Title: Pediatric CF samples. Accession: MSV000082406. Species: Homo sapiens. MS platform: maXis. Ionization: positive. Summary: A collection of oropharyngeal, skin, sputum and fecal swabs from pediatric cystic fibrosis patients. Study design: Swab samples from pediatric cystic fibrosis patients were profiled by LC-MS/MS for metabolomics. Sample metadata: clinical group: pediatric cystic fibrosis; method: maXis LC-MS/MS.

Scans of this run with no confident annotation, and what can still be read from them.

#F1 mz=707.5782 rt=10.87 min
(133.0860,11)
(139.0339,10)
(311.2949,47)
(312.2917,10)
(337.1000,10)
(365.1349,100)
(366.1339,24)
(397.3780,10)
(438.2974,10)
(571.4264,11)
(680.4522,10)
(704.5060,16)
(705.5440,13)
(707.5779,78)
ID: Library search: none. Formula: undetermined. Low-mass fragments fit 133.0860 C6H13O3+.

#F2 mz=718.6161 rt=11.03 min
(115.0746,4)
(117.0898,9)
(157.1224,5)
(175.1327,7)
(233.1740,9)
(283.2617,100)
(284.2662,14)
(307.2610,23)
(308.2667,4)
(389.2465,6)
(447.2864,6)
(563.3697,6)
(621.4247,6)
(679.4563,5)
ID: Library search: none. Candidate ion formulas, none certain: C41H84NO8+ (score 0.71, explains 55%). Under C41H84NO8+: peaks explained: 307.2610 C20H35O2+, 283.2617 C18H35O2+, 233.1740 C12H25O4+, 175.1327 C9H19O3+, 157.1224 C9H17O2+, 117.0898 C6H13O2+, 115.0746 C6H11O2+.

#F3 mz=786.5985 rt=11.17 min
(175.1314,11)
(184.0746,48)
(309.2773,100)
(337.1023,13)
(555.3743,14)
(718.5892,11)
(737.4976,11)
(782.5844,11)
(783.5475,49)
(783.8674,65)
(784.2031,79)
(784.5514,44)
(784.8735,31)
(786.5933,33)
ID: Best ion formula, uncertain: C44H85NO8P+.

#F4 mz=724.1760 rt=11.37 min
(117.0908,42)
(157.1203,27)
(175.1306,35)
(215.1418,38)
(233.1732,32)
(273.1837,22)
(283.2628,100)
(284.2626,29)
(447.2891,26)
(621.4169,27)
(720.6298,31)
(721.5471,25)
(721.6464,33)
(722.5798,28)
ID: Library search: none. Formula: undetermined. Low-mass fragments fit 117.0908 C6H13O2+.

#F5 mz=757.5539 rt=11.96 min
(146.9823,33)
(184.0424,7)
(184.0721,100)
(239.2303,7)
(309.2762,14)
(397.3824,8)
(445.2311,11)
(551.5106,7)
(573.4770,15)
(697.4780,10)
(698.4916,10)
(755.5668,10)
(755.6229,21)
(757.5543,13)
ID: A weak lead: PC 34:3, C42H78NO8P, [M+H]+. The selected precursor is its M+1 isotope peak.

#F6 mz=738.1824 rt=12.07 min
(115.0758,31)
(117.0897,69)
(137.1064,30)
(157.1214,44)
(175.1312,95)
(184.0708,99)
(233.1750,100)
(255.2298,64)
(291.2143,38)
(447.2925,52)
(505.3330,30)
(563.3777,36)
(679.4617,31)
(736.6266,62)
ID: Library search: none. Formula: undetermined. Low-mass fragments fit 137.1064 C8H13N2+, 115.0758 C6H11O2+.

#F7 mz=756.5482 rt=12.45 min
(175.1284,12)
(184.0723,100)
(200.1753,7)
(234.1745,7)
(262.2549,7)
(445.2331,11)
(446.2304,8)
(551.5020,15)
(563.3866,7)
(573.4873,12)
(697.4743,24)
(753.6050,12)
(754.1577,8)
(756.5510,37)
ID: A weak lead: PC 34:3, C42H78NO8P, [M+H]+. A better scan would help confirm this.
Peak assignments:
184.0723 = C5H15NO4P+
445.2331 = C22H38O7P+
446.2304 = C21H37NO7P+
551.5020 = C35H67O4+
573.4873 = C37H65O4+ (C5H14NO4P lost)
756.5510 = precursor

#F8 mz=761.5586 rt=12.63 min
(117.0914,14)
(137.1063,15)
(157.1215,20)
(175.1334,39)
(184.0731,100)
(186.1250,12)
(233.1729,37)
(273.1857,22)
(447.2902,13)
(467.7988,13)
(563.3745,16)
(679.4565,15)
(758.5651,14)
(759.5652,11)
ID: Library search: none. Formula: undetermined. Low-mass fragments fit 137.1063 C8H13N2+, 117.0914 C6H13O2+.

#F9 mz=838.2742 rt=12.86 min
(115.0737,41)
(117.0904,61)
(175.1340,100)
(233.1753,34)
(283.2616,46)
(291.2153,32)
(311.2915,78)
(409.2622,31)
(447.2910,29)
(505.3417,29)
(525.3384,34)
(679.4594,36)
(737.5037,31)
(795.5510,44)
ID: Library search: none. Formula: undetermined.

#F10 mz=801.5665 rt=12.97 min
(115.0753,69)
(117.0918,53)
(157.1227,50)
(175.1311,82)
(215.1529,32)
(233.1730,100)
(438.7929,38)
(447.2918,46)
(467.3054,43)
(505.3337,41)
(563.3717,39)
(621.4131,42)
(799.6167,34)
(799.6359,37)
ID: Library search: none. Formula: undetermined. Low-mass fragments fit 157.1227 C9H17O2+, 115.0753 C6H11O2+.

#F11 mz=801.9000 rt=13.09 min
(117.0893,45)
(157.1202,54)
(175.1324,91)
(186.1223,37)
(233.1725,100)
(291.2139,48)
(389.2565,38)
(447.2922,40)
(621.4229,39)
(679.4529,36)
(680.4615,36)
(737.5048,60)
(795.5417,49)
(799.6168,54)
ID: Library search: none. Formula: undetermined.

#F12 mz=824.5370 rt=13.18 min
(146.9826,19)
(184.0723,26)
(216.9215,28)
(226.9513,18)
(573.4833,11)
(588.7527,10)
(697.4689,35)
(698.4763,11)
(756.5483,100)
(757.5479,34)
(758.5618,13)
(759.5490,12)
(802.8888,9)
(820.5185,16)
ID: Best ion formula, uncertain: C43H80NNaO10P+. This ion alone may not settle the call.

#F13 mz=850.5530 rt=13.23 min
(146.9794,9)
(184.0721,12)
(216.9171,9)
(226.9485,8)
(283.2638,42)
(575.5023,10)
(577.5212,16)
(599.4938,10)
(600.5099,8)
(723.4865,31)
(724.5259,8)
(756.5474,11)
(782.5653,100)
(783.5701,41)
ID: Best ion formula, uncertain: C45H82NNaO10P+. This ion alone may not settle the call.
Peak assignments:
283.2638 = C18H35O2+
577.5212 = C40H67NO+•
